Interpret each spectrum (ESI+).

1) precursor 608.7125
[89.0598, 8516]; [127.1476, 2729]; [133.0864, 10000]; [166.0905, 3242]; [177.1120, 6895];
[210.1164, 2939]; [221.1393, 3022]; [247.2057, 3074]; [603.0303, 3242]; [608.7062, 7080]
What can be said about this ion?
Small ions: 133.0864 C6H13O3+, 127.1476 C9H19+, 89.0598 C4H9O2+. Often a marker: 133.0864 (polyethylene glycol unit), 89.0598 (polyethylene glycol unit); isomers are possible. It comes off at 6.1 min.

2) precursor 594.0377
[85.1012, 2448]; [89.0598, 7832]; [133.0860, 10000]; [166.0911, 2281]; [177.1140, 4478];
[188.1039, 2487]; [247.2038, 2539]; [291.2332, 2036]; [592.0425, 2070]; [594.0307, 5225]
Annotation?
Small ions: 133.0860 C6H13O3+, 89.0598 C4H9O2+, 85.1012 C6H13+. Often a marker: 133.0860 (polyethylene glycol unit), 89.0598 (polyethylene glycol unit); isomers are possible. It comes off at 6.1 min.

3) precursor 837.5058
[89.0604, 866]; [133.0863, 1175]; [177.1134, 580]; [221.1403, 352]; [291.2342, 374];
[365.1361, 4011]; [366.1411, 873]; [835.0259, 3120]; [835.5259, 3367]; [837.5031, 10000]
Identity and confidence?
Small ions: 133.0863 C6H13O3+. Often a marker: 133.0863 (polyethylene glycol unit); isomers are possible. It comes off at 6.1 min.

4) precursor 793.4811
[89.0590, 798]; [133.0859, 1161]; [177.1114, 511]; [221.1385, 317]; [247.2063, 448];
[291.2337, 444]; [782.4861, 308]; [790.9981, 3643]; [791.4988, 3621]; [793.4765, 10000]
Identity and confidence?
Small ions: 133.0859 C6H13O3+. Often a marker: 133.0859 (polyethylene glycol unit); isomers are possible. It comes off at 6.1 min.

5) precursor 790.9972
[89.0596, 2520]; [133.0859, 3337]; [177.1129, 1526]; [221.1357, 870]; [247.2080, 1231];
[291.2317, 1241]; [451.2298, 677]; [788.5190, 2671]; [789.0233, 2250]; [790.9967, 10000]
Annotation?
Small ions: 133.0859 C6H13O3+, 89.0596 C4H9O2+. Often a marker: 133.0859 (polyethylene glycol unit), 89.0596 (polyethylene glycol unit); isomers are possible. It comes off at 6.1 min.

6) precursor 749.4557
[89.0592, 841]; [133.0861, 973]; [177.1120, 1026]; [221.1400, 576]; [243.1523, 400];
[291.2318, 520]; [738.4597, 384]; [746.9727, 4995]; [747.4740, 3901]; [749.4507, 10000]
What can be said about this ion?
Small ions: 133.0861 C6H13O3+, 89.0592 C4H9O2+. Often a marker: 133.0861 (polyethylene glycol unit), 89.0592 (polyethylene glycol unit); isomers are possible. It comes off at 6.1 min.

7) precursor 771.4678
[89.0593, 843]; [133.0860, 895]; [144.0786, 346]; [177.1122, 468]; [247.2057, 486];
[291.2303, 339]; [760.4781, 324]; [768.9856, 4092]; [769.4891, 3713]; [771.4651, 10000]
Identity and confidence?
Small ions: 133.0860 C6H13O3+, 89.0593 C4H9O2+. Often a marker: 133.0860 (polyethylene glycol unit), 89.0593 (polyethylene glycol unit); isomers are possible. It comes off at 6.1 min.

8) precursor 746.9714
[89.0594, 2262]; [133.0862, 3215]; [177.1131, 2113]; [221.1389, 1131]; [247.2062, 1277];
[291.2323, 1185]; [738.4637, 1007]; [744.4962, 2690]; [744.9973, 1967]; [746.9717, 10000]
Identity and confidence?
Small ions: 133.0862 C6H13O3+, 89.0594 C4H9O2+. Often a marker: 133.0862 (polyethylene glycol unit), 89.0594 (polyethylene glycol unit); isomers are possible. It comes off at 6.1 min.

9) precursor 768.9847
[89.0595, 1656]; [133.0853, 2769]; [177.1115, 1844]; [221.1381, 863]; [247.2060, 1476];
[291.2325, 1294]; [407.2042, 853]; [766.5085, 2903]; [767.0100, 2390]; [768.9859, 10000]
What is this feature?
Small ions: 89.0595 C4H9O2+. Often a marker: 89.0595 (polyethylene glycol unit); isomers are possible. It comes off at 6.1 min.

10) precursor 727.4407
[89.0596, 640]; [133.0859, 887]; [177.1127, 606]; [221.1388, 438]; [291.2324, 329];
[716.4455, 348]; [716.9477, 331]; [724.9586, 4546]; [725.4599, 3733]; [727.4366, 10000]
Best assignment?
Small ions: 133.0859 C6H13O3+, 89.0596 C4H9O2+. Often a marker: 133.0859 (polyethylene glycol unit); isomers are possible. It comes off at 6.1 min.

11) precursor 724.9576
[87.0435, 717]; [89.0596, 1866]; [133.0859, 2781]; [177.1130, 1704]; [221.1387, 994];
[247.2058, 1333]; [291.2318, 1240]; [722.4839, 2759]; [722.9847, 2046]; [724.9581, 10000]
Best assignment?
Small ions: 133.0859 C6H13O3+, 89.0596 C4H9O2+, 87.0435 C4H7O2+. Often a marker: 133.0859 (polyethylene glycol unit), 89.0596 (polyethylene glycol unit); isomers are possible. It comes off at 6.1 min.

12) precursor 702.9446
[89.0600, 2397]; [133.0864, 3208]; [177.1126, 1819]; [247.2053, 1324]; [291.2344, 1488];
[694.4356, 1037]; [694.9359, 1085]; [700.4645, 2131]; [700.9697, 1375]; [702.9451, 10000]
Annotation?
Small ions: 133.0864 C6H13O3+, 89.0600 C4H9O2+. Often a marker: 133.0864 (polyethylene glycol unit), 89.0600 (polyethylene glycol unit); isomers are possible. It comes off at 6.1 min.

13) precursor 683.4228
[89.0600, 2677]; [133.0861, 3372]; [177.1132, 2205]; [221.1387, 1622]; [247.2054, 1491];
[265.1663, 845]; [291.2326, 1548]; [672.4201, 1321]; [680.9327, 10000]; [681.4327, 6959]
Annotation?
Small ions: 133.0861 C6H13O3+, 89.0600 C4H9O2+. Often a marker: 133.0861 (polyethylene glycol unit), 89.0600 (polyethylene glycol unit); isomers are possible. It comes off at 6.1 min.

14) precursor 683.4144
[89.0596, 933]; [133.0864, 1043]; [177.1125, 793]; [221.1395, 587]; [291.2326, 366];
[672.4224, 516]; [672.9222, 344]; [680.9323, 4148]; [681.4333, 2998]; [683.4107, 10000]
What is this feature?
Small ions: 133.0864 C6H13O3+, 89.0596 C4H9O2+. Often a marker: 133.0864 (polyethylene glycol unit), 89.0596 (polyethylene glycol unit); isomers are possible. It comes off at 6.1 min.

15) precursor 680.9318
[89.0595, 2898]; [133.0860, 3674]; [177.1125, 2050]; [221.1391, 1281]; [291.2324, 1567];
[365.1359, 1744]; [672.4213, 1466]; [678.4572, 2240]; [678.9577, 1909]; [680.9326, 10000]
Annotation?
Small ions: 133.0860 C6H13O3+, 89.0595 C4H9O2+. Often a marker: 133.0860 (polyethylene glycol unit), 89.0595 (polyethylene glycol unit); isomers are possible. It comes off at 6.1 min.

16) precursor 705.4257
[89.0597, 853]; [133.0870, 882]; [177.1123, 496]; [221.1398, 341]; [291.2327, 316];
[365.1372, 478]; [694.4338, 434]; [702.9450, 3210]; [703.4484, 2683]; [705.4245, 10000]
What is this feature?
Small ions: 89.0597 C4H9O2+. Often a marker: 89.0597 (polyethylene glycol unit); isomers are possible. It comes off at 6.1 min.

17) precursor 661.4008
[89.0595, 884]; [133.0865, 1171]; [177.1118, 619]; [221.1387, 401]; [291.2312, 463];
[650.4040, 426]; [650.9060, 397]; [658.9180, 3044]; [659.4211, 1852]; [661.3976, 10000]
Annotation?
Ion formula probably C30H61O15+. It comes off at 6.2 min.

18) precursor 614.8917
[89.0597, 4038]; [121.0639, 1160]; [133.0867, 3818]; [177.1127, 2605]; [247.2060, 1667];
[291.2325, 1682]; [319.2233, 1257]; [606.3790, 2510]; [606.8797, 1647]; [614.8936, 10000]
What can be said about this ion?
Small ions: 89.0597 C4H9O2+. Often a marker: 89.0597 (polyethylene glycol unit); isomers are possible. It comes off at 6.2 min.

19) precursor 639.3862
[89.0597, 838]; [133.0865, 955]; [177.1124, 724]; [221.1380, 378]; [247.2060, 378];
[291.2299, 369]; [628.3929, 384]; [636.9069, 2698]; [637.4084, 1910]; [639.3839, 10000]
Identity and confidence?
Small ions: 89.0597 C4H9O2+. Often a marker: 89.0597 (polyethylene glycol unit); isomers are possible. It comes off at 6.2 min.

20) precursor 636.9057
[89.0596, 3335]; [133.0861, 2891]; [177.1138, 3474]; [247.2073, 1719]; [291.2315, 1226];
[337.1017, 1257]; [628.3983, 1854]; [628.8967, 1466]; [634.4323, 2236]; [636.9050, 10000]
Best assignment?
Small ions: 133.0861 C6H13O3+, 89.0596 C4H9O2+. Often a marker: 133.0861 (polyethylene glycol unit), 89.0596 (polyethylene glycol unit); isomers are possible. It comes off at 6.2 min.

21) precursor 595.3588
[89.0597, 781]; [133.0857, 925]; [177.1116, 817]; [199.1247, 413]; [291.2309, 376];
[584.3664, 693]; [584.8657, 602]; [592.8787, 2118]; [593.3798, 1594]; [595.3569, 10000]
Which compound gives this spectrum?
Small ions: 133.0857 C6H13O3+, 89.0597 C4H9O2+. Often a marker: 133.0857 (polyethylene glycol unit), 89.0597 (polyethylene glycol unit); isomers are possible. It comes off at 6.2 min.

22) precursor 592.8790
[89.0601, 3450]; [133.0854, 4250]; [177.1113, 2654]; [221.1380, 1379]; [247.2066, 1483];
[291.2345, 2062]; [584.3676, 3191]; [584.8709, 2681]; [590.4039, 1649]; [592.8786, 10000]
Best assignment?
Small ions: 89.0601 C4H9O2+. Often a marker: 89.0601 (polyethylene glycol unit); isomers are possible. It comes off at 6.2 min.

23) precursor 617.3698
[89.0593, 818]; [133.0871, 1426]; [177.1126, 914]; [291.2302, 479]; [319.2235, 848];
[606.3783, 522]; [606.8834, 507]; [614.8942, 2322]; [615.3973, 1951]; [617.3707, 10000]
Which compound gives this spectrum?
Small ions: 89.0593 C4H9O2+. Often a marker: 89.0593 (polyethylene glycol unit); isomers are possible. It comes off at 6.2 min.

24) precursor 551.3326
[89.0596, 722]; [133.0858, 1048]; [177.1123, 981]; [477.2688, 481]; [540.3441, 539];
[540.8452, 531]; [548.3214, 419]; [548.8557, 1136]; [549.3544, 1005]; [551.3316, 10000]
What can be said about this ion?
Small ions: 133.0858 C6H13O3+, 89.0596 C4H9O2+. Often a marker: 133.0858 (polyethylene glycol unit), 89.0596 (polyethylene glycol unit); isomers are possible. It comes off at 6.2 min.

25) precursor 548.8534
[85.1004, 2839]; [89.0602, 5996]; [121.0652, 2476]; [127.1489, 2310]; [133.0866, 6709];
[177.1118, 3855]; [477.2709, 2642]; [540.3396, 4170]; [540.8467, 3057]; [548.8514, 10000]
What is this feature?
Small ions: 121.0652 C8H9O+, 89.0602 C4H9O2+. Often a marker: 89.0602 (polyethylene glycol unit); isomers are possible. It comes off at 6.2 min.

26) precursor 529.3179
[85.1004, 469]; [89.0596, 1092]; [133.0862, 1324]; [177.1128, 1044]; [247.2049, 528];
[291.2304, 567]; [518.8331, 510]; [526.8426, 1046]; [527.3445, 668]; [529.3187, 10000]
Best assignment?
Ion formula probably C31H45O7+. This scan alone may not settle the call. It comes off at 6.2 min.

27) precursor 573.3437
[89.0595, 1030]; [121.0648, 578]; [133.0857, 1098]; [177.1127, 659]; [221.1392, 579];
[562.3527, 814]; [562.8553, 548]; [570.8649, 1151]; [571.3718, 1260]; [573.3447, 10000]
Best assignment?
Small ions: 133.0857 C6H13O3+, 121.0648 C8H9O+, 89.0595 C4H9O2+. Often a marker: 133.0857 (polyethylene glycol unit), 89.0595 (polyethylene glycol unit); isomers are possible. It comes off at 6.2 min.

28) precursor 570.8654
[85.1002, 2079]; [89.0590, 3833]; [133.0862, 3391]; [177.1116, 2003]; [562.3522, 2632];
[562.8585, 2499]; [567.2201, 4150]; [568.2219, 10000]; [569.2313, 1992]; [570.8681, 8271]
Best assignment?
Small ions: 133.0862 C6H13O3+. Often a marker: 133.0862 (polyethylene glycol unit); isomers are possible. It comes off at 6.2 min.

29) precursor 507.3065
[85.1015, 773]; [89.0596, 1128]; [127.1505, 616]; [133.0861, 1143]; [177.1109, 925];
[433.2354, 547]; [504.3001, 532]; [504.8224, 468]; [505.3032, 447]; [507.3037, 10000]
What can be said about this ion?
Small ions: 133.0861 C6H13O3+, 89.0596 C4H9O2+, 85.1015 C6H13+. Often a marker: 133.0861 (polyethylene glycol unit), 89.0596 (polyethylene glycol unit); isomers are possible. It comes off at 6.2 min.

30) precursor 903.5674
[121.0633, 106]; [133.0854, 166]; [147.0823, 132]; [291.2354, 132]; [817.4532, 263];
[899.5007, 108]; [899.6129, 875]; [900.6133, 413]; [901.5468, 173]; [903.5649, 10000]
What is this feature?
Ion formula probably C45H84NaO16+. Another ion of the same compound would help confirm this. It comes off at 6.2 min.

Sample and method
Source: Homo sapiens
Acquired on: maXis
Preparation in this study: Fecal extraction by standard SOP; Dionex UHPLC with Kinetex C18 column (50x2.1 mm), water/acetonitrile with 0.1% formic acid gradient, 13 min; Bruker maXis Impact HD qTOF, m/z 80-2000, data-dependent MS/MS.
Material: feces
Project: Danone fermentation study
